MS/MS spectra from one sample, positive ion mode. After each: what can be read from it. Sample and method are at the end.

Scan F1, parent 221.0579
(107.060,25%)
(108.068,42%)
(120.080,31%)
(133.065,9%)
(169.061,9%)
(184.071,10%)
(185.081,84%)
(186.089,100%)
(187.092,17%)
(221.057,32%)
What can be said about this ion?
Likely formula C10H9ClN4 ([M+H]+, ion C10H10ClN4+). Estimated probability 0.70. RT = 40 s.
Chance of each structure for C10H9ClN4 [M+H]+: 4-N-(6-chloropyridazin-3-yl)benzene-1,4-diamine, Nc1ccc(Nc2ccc(Cl)nn2)cc1 0.11; Nc1ccc(Nc2nccc(Cl)n2)cc1 (in silico) 0.05; something else 0.84
Annotated peaks: m/z 221.057 C10H10ClN4+ precursor; m/z 185.081 C10H9N4+ (HCl lost); m/z 107.060 C6H7N2+

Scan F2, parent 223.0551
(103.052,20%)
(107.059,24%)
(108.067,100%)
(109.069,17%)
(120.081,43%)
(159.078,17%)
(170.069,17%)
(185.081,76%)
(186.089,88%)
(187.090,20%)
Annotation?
Ion formula probably C10H10ClN4+. What was isolated is the M+2 isotope of that ion. Estimated probability 0.67. RT = 39 s

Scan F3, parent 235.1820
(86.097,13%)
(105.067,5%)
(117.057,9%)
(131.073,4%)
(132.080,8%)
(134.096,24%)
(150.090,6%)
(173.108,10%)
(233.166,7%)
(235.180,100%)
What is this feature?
Ion formula probably C14H23N2O+. This scan alone may not settle the call. RT = 133 s

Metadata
Sample origin: Homo sapiens
Acquired on: maXis
Sample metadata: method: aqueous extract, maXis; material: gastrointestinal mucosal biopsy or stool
Title: Human dataset
